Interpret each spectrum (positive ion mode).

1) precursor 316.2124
81.070 6 C6H9+; 102.091 100 C5H12NO+; 123.117 26 C9H15+; 272.211 7; 307.940 8; 313.968 20; 316.212 34 C16H30NO5+ (precursor)
What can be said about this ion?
C16H30NO5+; most likely C16H29NO5 as [M+H]+. No structure assigned. It comes off at 1.8 min.
Ranked candidates for C16H29NO5 [M+H]+: COC(=O)CCC(=O)OCCN1C(C)(C)CC(O)CC1(C)C, p=0.11 | CC1(C)CC(OC(=O)CCCC(=O)O)CC(C)(C)N1CCO (in silico), p=0.03 | COC(=O)CCC(=O)OC1CC(C)(C)N(CCO)C(C)(C)C1 (in silico), p=0.03 | not listed, p=0.83

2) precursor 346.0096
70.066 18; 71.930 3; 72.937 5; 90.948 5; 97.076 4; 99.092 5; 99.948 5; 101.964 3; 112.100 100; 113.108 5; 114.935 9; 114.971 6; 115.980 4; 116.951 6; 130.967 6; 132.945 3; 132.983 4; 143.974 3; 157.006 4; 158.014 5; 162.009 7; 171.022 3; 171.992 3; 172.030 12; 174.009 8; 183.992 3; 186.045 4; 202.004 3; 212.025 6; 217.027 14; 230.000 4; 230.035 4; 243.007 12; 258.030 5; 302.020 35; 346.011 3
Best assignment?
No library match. No formula scored well. Neutral losses: CO2 to 302.020. Small ions: 99.092 C5H11N2+, 70.066 C4H8N+. Possible markers: 70.066 (proline immonium). It comes off at 0.4 min.

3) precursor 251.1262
85.065 8 C5H9O+; 93.070 10 C7H9+; 99.044 11 C5H7O2+; 105.070 7 C8H9+; 109.065 12 C7H9O+; 111.081 8 C7H11O+; 123.080 13 C8H11O+; 125.097 15 C8H13O+; 133.101 13 C10H13+; 151.112 7 C10H15O+; 163.110 21 C9H16NaO+ (loss of C3H4O3); 169.122 7 C10H17O2+ (loss of C2H3NaO2); 175.112 11 C12H15O+ (loss of H5NaO3); 175.901 7; 233.116 10 C12H18NaO3+ (loss of H2O); 233.154 11; 251.126 100 C12H20NaO4+ (precursor)
What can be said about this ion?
Tentative composition C12H20NaO4+. This scan alone may not settle the call. It comes off at 2.8 min.

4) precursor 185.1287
98.060 7 C5H8NO+ (loss of C4H9NO); 100.076 6 C5H10NO+ (loss of C4H7NO); 125.107 26 C7H13N2+ (loss of C2H4O2); 126.091 100 C7H12NO+ (piece *CCCN1CCCC1=O); 143.118 13 C7H15N2O+ (loss of C2H2O); 185.129 17 C9H17N2O2+ (precursor)
What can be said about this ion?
[M+H]+ of C9H16N2O2, probably N-[3-(2-oxopyrrolidin-1-yl)propyl]acetamide, CC(=O)NCCCN1CCCC1=O. Class: Pyrrolidines. It comes off at 0.5 min.
Ranked candidates for C9H16N2O2 [M+H]+: N-[3-(2-oxopyrrolidin-1-yl)propyl]acetamide, CC(=O)NCCCN1CCCC1=O, p=0.77 | not listed, p=0.23

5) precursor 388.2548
87.044 6 C4H7O2+; 89.060 100 C4H9O2+ (piece *CCOCCO); 132.053 5; 133.086 48 C6H13O3+ (piece *CCOCCOCCO); 177.112 10 C8H17O4+ (piece *CCOCCOCCOCCO); 185.212 6; 249.075 6; 313.935 23; 346.059 6; 371.226 10
Which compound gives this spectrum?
[M+NH4]+ of C16H34O9, probably Octaethylene glycol, OCCOCCOCCOCCOCCOCCOCCOCCO. Class: Organooxygen compounds. It comes off at 2.2 min.
Ranked candidates for C16H34O9 [M+NH4]+: Octaethylene glycol, OCCOCCOCCOCCOCCOCCOCCOCCO, p=0.88 | not listed, p=0.12

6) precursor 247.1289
55.055 3; 72.081 100 C4H10N+ valine immonium; 84.045 40 C4H6NO+; 90.978 2; 102.055 3; 118.086 71 C5H12NO2+ (piece *NC(C(=O)O)C(C)C); 130.050 16 C5H8NO3+ (piece *C(=O)CCC(N)C(=O)O); 132.066 15 C5H10NO3+ (piece *C(=O)CCC(N)C(=O)O); 156.102 7 C8H14NO2+ (loss of C2H5NO3); 160.061 14 C6H10NO4+ (loss of C4H9NO); 184.097 33 C9H14NO3+ (loss of CH5NO2); 230.102 16 C10H16NO5+ (loss of NH3); 247.131 15 C10H19N2O5+ (precursor)
What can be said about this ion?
[M+H]+ of C10H18N2O5, probably gamma-glutamylvaline, CC(C)C(NC(=O)CCC(N)C(=O)O)C(=O)O. Class: Carboxylic acids and derivatives. It comes off at 0.4 min.
Ranked candidates for C10H18N2O5 [M+H]+: gamma-glutamylvaline, CC(C)C(NC(=O)CCC(N)C(=O)O)C(=O)O, p=0.70 | 2-amino-5-[[(1S)-1-carboxybutyl]amino]-5-oxopentanoic acid, CCCC(NC(=O)CCC(N)C(=O)O)C(=O)O, p=0.04 | not listed, p=0.26

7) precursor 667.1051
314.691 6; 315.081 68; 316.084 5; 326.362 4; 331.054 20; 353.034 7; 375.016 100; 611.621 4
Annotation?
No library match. Tentative formulas, best first: C30H23N2O16+ (81% of fragment height). It comes off at 0.3 min.

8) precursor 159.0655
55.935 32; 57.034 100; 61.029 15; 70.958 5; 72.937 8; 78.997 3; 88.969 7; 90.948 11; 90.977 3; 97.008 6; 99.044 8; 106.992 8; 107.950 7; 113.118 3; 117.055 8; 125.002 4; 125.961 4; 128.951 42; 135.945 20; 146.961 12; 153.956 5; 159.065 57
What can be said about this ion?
Tentative composition C7H11O4+. It comes off at 2.6 min.

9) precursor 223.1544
59.050 100 C3H7O+; 59.750 3; 77.352 4; 78.481 8; 102.228 4; 103.075 74 C5H11O2+ (piece *CCOCCOC); 120.557 3; 134.509 3
Best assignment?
[M+H]+ of C10H22O5, probably Tetraglyme, COCCOCCOCCOCCOC. Class: Organooxygen compounds. It comes off at 2.2 min.
Ranked candidates for C10H22O5 [M+H]+: Tetraglyme, COCCOCCOCCOCCOC, p=0.78 | not listed, p=0.22

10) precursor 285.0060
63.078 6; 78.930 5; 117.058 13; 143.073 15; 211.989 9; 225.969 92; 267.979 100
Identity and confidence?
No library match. No formula scored well. Neutral losses: NH3 to 267.979. It comes off at 2.4 min.

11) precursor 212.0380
60.081 3; 179.004 16 C8H5NO2S+•; 197.014 23 C8H7NO3S+•; 212.038 100 C9H10NO3S+ (precursor)
Identity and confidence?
C9H10NO3S+; most likely C9H9NO3S as [M+H]+. No structure assigned. It comes off at 2.8 min.
Ranked candidates for C9H9NO3S [M+H]+: COc1cccc2c1NC(=O)CS2=O, p=0.09 | COc1cc2sc(CO)nc2cc1O (in silico), p=0.05 | not listed, p=0.86

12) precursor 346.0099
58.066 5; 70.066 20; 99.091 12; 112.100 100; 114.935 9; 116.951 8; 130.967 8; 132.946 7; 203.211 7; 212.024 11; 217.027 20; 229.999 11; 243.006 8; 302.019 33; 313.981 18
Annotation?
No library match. No formula scored well. Neutral losses: CO2 to 302.019. Small ions: 99.091 C5H11N2+, 70.066 C4H8N+, 58.066 C3H8N+. Possible markers: 70.066 (proline immonium). It comes off at 0.6 min.

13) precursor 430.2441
80.999 4; 81.070 13 C6H9+; 84.081 9 C5H10N+ tetrahydropyridinium (piperidine type); 99.044 5 C5H7O2+; 102.091 7 C5H12NO+; 115.039 6 C5H7O3+ (piece *C(=O)CCC(=O)OC); 123.117 24 C9H15+; 159.065 30 C7H11O4+ (piece *CCOC(=O)CCC(=O)OC); 193.111 4; 216.123 100 C10H18NO4+; 313.978 15; 430.245 11 C21H36NO8+ (precursor)
What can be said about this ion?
[M+H]+ of C21H35NO8, probably COC(=O)CCC(=O)OCCN1C(C)(C)CC(OC(=O)CCC(=O)OC)CC1(C)C. Class: Carboxylic acids and derivatives. It comes off at 2.7 min.
Ranked candidates for C21H35NO8 [M+H]+: COC(=O)CCC(=O)OCCN1C(C)(C)CC(OC(=O)CCC(=O)OC)CC1(C)C, p=0.76 | not listed, p=0.24

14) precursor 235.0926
56.050 25 C3H6N+; 74.060 3; 86.060 3; 88.040 2; 102.055 100 C4H8NO2+ (piece *CCNCC(=O)O); 114.055 5 C5H8NO2+; 132.066 33 C5H10NO3+; 143.082 4 C6H11N2O2+ (loss of C2H4O4); 160.061 40 C6H10NO4+ (piece *CCN(CC(=O)O)CC(=O)O); 171.077 2; 189.033 3; 189.087 22 C7H13N2O4+ (loss of CH2O2); 217.082 14 C8H13N2O5+ (loss of H2O); 235.093 27 C8H15N2O6+ (precursor)
What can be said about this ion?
[M+H]+ of C8H14N2O6, probably Ethylenediaminetriacetic acid, O=C(O)CNCCN(CC(=O)O)CC(=O)O. Class: Carboxylic acids and derivatives. It comes off at 0.4 min.
Ranked candidates for C8H14N2O6 [M+H]+: Ethylenediaminetriacetic acid, O=C(O)CNCCN(CC(=O)O)CC(=O)O, p=0.71 | not listed, p=0.29

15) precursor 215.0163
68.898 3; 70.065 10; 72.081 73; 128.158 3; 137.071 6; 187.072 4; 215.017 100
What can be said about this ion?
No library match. Tentative formulas, best first: C4H11N2O4S2+ (59% of fragment height). It comes off at 0.4 min.

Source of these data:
Species: Homo sapiens
Acquired on: Q Exactive
Study design: Untargeted LC-MS/MS profiling of plasma from patients with osteoarthritis. The runs are individual patient samples together with pooled QC and blanks, with no comparison groups.
Material: plasma
Clinical group: osteoarthritis
Project: 05122022 Osteoarthritis plasma
Repository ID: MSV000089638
